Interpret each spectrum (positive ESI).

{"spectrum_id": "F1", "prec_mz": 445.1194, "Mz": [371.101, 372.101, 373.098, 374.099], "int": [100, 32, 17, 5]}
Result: Ion formula probably C23H20F3N2O2S+. This ion alone may not settle the call. Confidence 0.54.
Fragment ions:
- 373.098: C20H16F3N2S+ (C3H4O2 lost)

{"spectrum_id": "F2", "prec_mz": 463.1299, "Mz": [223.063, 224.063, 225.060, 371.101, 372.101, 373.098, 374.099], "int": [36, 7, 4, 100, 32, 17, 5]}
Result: Composition C23H22F3N2O3S+; not identified further. This scan alone may not settle the call. Confidence 0.97.
Fragment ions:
- 373.098: C20H16F3N2S+ (C3H6O3 lost)

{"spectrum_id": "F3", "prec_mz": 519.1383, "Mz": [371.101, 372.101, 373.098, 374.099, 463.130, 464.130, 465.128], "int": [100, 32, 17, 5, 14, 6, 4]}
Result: Likely siloxane background ion. This scan alone may not settle the call. Confidence 0.93.
